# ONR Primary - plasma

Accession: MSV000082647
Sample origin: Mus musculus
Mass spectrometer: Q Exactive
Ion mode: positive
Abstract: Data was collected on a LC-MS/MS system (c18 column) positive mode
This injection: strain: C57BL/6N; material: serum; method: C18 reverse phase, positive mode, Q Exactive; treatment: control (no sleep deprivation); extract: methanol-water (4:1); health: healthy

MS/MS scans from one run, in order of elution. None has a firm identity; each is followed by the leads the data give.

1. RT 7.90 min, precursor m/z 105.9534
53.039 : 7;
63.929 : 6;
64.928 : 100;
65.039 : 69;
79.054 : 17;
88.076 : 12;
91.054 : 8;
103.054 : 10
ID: No formula scored well. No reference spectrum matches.

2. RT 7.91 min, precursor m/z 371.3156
57.070 : 50 [C4H9+];
69.070 : 47 [C5H9+];
71.086 : 54 [C5H11+];
81.070 : 75 [C6H9+];
83.086 : 53 [C6H11+];
95.086 : 100 [C7H11+];
109.101 : 58 [C8H13+];
121.101 : 53 [C9H13+];
335.294 : 46 [C22H39O2+ (loss of 2 H2O)];
371.316 : 45 [C22H43O4+ precursor]
ID: Likely Docosanedioate, O=C(O)CCCCCCCCCCCCCCCCCCCCC(=O)O or a close isomer (C22H42O4, [M+H]+). Likely class: Fatty Acyls. Estimated probability 0.70.
Candidates for C22H42O4 [M+H]+, with the chance of each: Docosanedioate, O=C(O)CCCCCCCCCCCCCCCCCCCCC(=O)O, p=0.70; other, p=0.30

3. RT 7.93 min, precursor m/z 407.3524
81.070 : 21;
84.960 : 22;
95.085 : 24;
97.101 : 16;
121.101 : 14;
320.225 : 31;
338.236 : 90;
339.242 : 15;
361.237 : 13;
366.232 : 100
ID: Ion formula probably C26H47O3+. Another ion of the same compound would help confirm this. Much of the strong signal is not assigned to this ion.

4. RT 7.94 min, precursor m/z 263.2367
67.055 : 45 [C5H7+];
81.070 : 73 [C6H9+];
93.070 : 21 [C7H9+];
95.085 : 74 [C7H11+];
109.101 : 54 [C8H13+];
121.101 : 23 [C9H13+];
123.117 : 26 [C9H15+];
133.101 : 21 [C10H13+];
245.226 : 48 [C18H29+ (loss of H2O)];
263.237 : 100 [C18H31O+ precursor]
ID: Ion formula C18H31O+; adduct and structure open. Likely class: Fatty Acyls. Estimated probability 1.00.

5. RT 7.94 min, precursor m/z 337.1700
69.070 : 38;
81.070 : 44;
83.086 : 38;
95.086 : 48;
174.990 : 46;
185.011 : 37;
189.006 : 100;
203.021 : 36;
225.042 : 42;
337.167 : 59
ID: By mass alone: 95.086 C7H11+, 83.086 C6H11+, 81.070 C6H9+, 69.070 C5H9+. No formula scored well. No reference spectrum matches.

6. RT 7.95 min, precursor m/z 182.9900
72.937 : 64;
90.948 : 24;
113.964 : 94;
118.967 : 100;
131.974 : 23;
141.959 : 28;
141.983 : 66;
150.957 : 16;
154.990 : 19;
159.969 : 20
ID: Likely inorganic or metal-containing ion. Estimated probability 0.80.

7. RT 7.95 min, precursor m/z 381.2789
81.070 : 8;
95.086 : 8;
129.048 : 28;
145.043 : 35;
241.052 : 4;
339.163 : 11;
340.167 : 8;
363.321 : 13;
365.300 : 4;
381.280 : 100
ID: By mass alone: 95.086 C7H11+, 81.070 C6H9+. No formula scored well. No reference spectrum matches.

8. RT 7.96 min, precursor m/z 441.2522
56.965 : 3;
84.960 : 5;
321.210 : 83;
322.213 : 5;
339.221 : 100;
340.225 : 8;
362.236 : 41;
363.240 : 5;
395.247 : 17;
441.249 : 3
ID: Precursor loses CH2O2 to 395.247. Ranked ion formulas (unconfirmed): C21H37N4O4S+, score 0.28. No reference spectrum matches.

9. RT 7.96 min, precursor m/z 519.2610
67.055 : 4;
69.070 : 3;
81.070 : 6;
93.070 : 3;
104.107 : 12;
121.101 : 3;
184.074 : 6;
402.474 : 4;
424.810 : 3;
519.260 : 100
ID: By mass alone: 121.101 C9H13+, 104.107 C5H14NO+, 93.070 C7H9+, 81.070 C6H9+, 69.070 C5H9+, 67.055 C5H7+. Possible markers: 104.107 (choline). No formula scored well. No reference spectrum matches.

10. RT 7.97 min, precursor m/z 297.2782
57.070 : 68 [C4H9+];
69.070 : 100 [C5H9+];
81.070 : 74 [C6H9+];
83.086 : 86 [C6H11+];
95.086 : 88 [C7H11+];
97.101 : 79 [C7H13+];
121.101 : 71 [C9H13+];
135.117 : 83 [C10H15+];
149.133 : 56 [C11H17+];
247.242 : 77 [C18H31+ (loss of CH6O2)]
ID: A weak lead: FA 18:1 methyl ester, C19H36O2, [M+H]+. Estimated probability 0.65.

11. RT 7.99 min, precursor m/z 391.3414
57.070 : 34 [C4H9+];
67.055 : 5 [C5H7+];
71.086 : 34 [C5H11+];
81.070 : 5 [C6H9+];
85.101 : 17 [C6H13+];
89.060 : 100;
95.085 : 5 [C7H11+];
133.085 : 33;
149.023 : 13;
195.123 : 15 [C8H19O5+]
ID: Tentatively 2-[2-[2-(2-tetradecoxyethoxy)ethoxy]ethoxy]ethanol, CCCCCCCCCCCCCCOCCOCCOCCOCCO or a related isomer (C22H46O5, [M+H]+). Likely class: Organooxygen compounds. Estimated probability 0.64.
Candidates for C22H46O5 [M+H]+, with the chance of each: 2-[2-[2-(2-tetradecoxyethoxy)ethoxy]ethoxy]ethanol, CCCCCCCCCCCCCCOCCOCCOCCOCCO, p=0.64; other, p=0.36

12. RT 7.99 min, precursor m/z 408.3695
57.070 : 31 [C4H9+];
71.086 : 29 [C5H11+];
81.070 : 10 [C6H9+];
89.060 : 100;
109.101 : 22 [C8H13+];
133.086 : 24;
195.123 : 26 [C8H19O5+];
269.178 : 27;
367.215 : 74;
380.224 : 10
ID: Ion C22H50NO5+, likely [M+NH4]+ of C22H46O5; structure open. Likely class: Organooxygen compounds. Estimated probability 0.83.
Candidates for C22H46O5 [M+NH4]+, with the chance of each: 2-[2-[2-(2-tetradecoxyethoxy)ethoxy]ethoxy]ethanol, CCCCCCCCCCCCCCOCCOCCOCCOCCO, p=0.53; other, p=0.47

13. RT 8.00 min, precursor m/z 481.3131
80.948 : 3;
123.041 : 2 [C5H8NaO2+];
162.891 : 2;
421.293 : 33 [C23H42NaO5+ (loss of C2H4O2)];
422.293 : 2;
481.313 : 100 [C25H46NaO7+ precursor]
ID: Ion C25H46NaO7+, likely [M+Na]+ of C25H46O7; structure open. A better scan would help confirm this. Estimated probability 0.88.
Candidates for C25H46O7 [M+Na]+, with the chance of each: CCCCCCCCCCCCCCCC(CC(=O)OC(CO)COC(C)=O)OC(C)=O, p=0.13; other, p=0.87

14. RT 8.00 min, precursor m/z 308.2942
67.055 : 43 [C5H7+];
69.070 : 69 [C5H9+];
81.070 : 81 [C6H9+];
83.086 : 62 [C6H11+];
95.086 : 100 [C7H11+];
97.101 : 54 [C7H13+];
109.101 : 69 [C8H13+];
273.258 : 61 [C20H33+ (loss of H2O + NH3)];
291.268 : 99 [C20H35O+ (loss of NH3)];
308.294 : 76 [C20H38NO+ precursor]
ID: Ion C20H38NO+, likely [M+H]+ of C20H37NO; structure open. Estimated probability 0.75.

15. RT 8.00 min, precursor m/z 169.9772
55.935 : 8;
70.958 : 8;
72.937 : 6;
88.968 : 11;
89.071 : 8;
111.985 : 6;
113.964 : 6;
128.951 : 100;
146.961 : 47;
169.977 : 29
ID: Likely inorganic or metal-containing ion. Estimated probability 0.80.

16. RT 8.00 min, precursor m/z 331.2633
67.055 : 21 [C5H7+];
81.070 : 38 [C6H9+];
95.086 : 37 [C7H11+];
109.101 : 30 [C8H13+];
119.086 : 20 [C9H11+];
121.101 : 25 [C9H13+];
133.101 : 21 [C10H13+];
135.117 : 19 [C10H15+];
161.132 : 21 [C12H17+];
331.263 : 100 [C22H35O2+ precursor]
ID: A weak lead: FA 22:4;O, C22H36O3, [M+H-H2O]+. Estimated probability 0.83.

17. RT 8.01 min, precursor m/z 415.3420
57.034 : 60 [C3H5O+];
57.070 : 41 [C4H9+];
71.086 : 41 [C5H11+];
75.044 : 83 [C3H7O2+];
83.049 : 33 [C5H7O+];
95.086 : 44 [C7H11+];
107.049 : 100 [C7H7O+];
109.101 : 25 [C8H13+];
119.086 : 61 [C9H11+];
131.070 : 29 [C6H11O3+]
ID: Ion C24H47O5+, likely [M+H]+ of C24H46O5; structure open. Likely class: Glycerolipids. Estimated probability 0.79.
Candidates for C24H48O6 [M+H-H2O]+, with the chance of each: 3-(2,3-Dihydroxypropoxy)-2-hydroxypropyl stearate, CCCCCCCCCCCCCCCCCC(=O)OCC(O)COCC(O)CO, p=0.11; [2-(2,3-dihydroxypropoxy)-3-hydroxypropyl] octadecanoate, CCCCCCCCCCCCCCCCCC(=O)OCC(CO)OCC(O)CO, p=0.03; other, p=0.86

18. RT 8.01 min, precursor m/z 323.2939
57.070 : 23 [C4H9+];
67.055 : 20 [C5H7+];
69.070 : 40 [C5H9+];
81.070 : 48 [C6H9+];
83.086 : 37 [C6H11+];
95.086 : 62 [C7H11+];
97.101 : 43 [C7H13+];
109.101 : 42 [C8H13+];
163.112 : 46 [C11H15O+];
282.279 : 100
ID: Ion formula probably C21H39O2+. Estimated probability 0.84.

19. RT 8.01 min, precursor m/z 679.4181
57.034 : 7 [C3H5O+];
59.050 : 41 [C3H7O+];
73.029 : 12 [C3H5O2+];
80.948 : 8;
87.044 : 9 [C4H7O2+];
89.060 : 31;
101.060 : 13 [C5H9O2+];
439.343 : 8 [C26H47O5+];
543.671 : 10;
679.420 : 100 [C39H60NaO8+ precursor]
ID: Likely CC(C)(C)c1cc(CCC(=O)OCC(CO)(CO)COC(=O)CCc2cc(C(C)(C)C)c(O)c(C(C)(C)C)c2)cc(C(C)(C)C)c1O (C39H60O8, [M+Na]+). Likely class: Benzene and substituted derivatives. Another ion of the same compound would help confirm this. Estimated probability 0.72.

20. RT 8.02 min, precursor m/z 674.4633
59.050 : 37 [C3H7O+];
89.060 : 13;
163.112 : 38 [C11H15O+];
219.173 : 9;
267.122 : 100 [C14H19O5+];
323.185 : 96 [C18H27O5+];
415.177 : 26;
433.184 : 24;
471.237 : 23;
527.299 : 12
ID: Likely CC(C)(C)c1cc(CCC(=O)OCC(CO)(CO)COC(=O)CCc2cc(C(C)(C)C)c(O)c(C(C)(C)C)c2)cc(C(C)(C)C)c1O (C39H60O8, [M+NH4]+). Likely class: Benzene and substituted derivatives. Estimated probability 0.74.
Candidates for C39H60O8 [M+NH4]+, with the chance of each: CC(C)(C)c1cc(CCC(=O)OCC(CO)(CO)COC(=O)CCc2cc(C(C)(C)C)c(O)c(C(C)(C)C)c2)cc(C(C)(C)C)c1O, p=0.74; other, p=0.26

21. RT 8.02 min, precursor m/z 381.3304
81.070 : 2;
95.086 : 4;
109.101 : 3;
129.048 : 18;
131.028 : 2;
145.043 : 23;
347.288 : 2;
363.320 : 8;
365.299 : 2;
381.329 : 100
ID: Precursor loses H2O to 363.320. By mass alone: 109.101 C8H13+, 95.086 C7H11+, 81.070 C6H9+. No formula scored well. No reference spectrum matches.

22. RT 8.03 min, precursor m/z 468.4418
62.061 : 15 [C2H8NO+];
69.070 : 10 [C5H9+];
81.070 : 13 [C6H9+];
84.081 : 10 [C5H10N+];
95.086 : 11 [C7H11+];
102.092 : 12 [C5H12NO+];
149.096 : 10 [C10H13O+];
311.293 : 68;
368.353 : 94 [C23H46NO2+];
468.441 : 100 [C29H58NO3+ precursor]
ID: Ion formula probably C29H58NO3+. Estimated probability 0.77.
Candidates for C29H57NO3 [M+H]+, with the chance of each: CCCCCCCCCCCCCCCCCC(=O)OCCN1C(C)(C)CC(O)CC1(C)C, p=0.13; other, p=0.87

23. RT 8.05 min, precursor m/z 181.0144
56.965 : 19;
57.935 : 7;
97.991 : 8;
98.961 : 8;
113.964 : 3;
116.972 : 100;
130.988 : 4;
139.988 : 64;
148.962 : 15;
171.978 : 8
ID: Likely inorganic or metal-containing ion. Estimated probability 0.80.

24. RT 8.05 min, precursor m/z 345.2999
57.070 : 100 [C4H9+];
71.086 : 76 [C5H11+];
81.070 : 79 [C6H9+];
83.086 : 63 [C6H11+];
85.101 : 48 [C6H13+];
95.086 : 100 [C7H11+];
97.101 : 45 [C7H13+];
109.101 : 51 [C8H13+];
123.117 : 38 [C9H15+];
327.291 : 65 [C20H39O3+ (loss of H2O)]
ID: A weak lead: MG 17:0, C20H40O4, [M+H]+. Estimated probability 0.70.

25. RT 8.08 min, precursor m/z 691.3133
56.088 : 4;
59.050 : 35 [C3H7O+];
70.088 : 5;
89.060 : 21;
117.091 : 5 [C6H13O2+];
136.959 : 5;
181.026 : 7;
691.312 : 100 [C34H54NaO9P2+ precursor]
ID: Ion C34H54NaO9P2+, likely [M+Na]+ of C34H54O9P2; structure open. Another ion of the same compound would help confirm this. Estimated probability 0.79.

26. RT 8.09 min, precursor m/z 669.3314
59.050 : 26 [C3H7O+];
83.049 : 58 [C5H7O+];
89.060 : 17;
181.026 : 100 [C5H10O5P+];
189.031 : 25 [C7H10O4P+];
227.046 : 10 [C10H12O4P+];
313.121 : 33 [C15H22O5P+];
369.183 : 59 [C19H30O5P+];
613.269 : 24 [C30H47O9P2+ (loss of C4H8)];
669.330 : 17 [C34H55O9P2+ precursor]
ID: Ion C34H55O9P2+, likely [M+H]+ of C34H54O9P2; structure open. Estimated probability 0.83.
Candidates for C34H54O9P2 [M+H]+, with the chance of each: COP(=O)(OCC1(CO)COP(=O)(Oc2ccc(C(C)(C)C)cc2C(C)(C)C)OC1)Oc1ccc(C(C)(C)C)cc1C(C)(C)C (in silico), p=0.19; other, p=0.81

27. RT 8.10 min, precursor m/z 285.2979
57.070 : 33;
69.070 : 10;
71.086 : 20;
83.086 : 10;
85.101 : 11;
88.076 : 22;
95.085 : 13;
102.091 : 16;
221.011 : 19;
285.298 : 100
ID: By mass alone: 85.101 C6H13+, 83.086 C6H11+, 71.086 C5H11+, 69.070 C5H9+, 57.070 C4H9+. No formula scored well. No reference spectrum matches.

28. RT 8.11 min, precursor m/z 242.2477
55.055 : 5 [C4H7+];
57.070 : 7 [C4H9+];
69.070 : 19 [C5H9+];
70.065 : 6 [C4H8N+];
83.086 : 4 [C6H11+];
84.081 : 8 [C5H10N+];
95.085 : 4 [C7H11+];
97.101 : 7 [C7H13+];
201.113 : 4;
242.248 : 100 [C15H32NO+ precursor]
ID: Ion C15H32NO+, likely [M+H]+ of C15H31NO; structure open. Estimated probability 0.86.
Candidates for C15H31NO [M+H]+, with the chance of each: octapinol, CCCC(CCC)CC1CCN(CCO)CC1, p=0.08; 3-(dodec-1-enylamino)propan-1-ol, CCCCCCCCCCC=CNCCCO, p=0.04; other, p=0.88

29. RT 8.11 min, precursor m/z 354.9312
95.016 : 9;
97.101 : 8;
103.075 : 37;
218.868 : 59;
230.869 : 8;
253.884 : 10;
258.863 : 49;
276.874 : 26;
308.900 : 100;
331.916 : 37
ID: Likely inorganic or metal-containing ion. Estimated probability 0.80.

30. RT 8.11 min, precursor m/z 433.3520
57.034 : 93 [C3H5O+];
57.070 : 93 [C4H9+];
71.086 : 86 [C5H11+];
75.044 : 96 [C3H7O2+];
81.070 : 45 [C6H9+];
85.101 : 54 [C6H13+];
95.086 : 75 [C7H11+];
109.101 : 43 [C8H13+];
131.070 : 45 [C6H11O3+];
341.306 : 100 [C21H41O3+ (loss of C3H8O3)]
ID: Tentatively 3-(2,3-Dihydroxypropoxy)-2-hydroxypropyl stearate, CCCCCCCCCCCCCCCCCC(=O)OCC(O)COCC(O)CO or a related isomer (C24H48O6, [M+H]+). Likely class: Glycerolipids. Estimated probability 0.59.
Candidates for C24H48O6 [M+H]+, with the chance of each: 3-(2,3-Dihydroxypropoxy)-2-hydroxypropyl stearate, CCCCCCCCCCCCCCCCCC(=O)OCC(O)COCC(O)CO, p=0.59; [2-(2,3-dihydroxypropoxy)-3-hydroxypropyl] octadecanoate, CCCCCCCCCCCCCCCCCC(=O)OCC(CO)OCC(O)CO, p=0.07; CCCCCCCCCCCCCCCCCC(=O)OC(CO)COCC(O)CO, p=0.06; CC(C)CCCCCCCCCCCCCCC(=O)OCC(O)COCC(O)CO, p=0.03; other, p=0.25
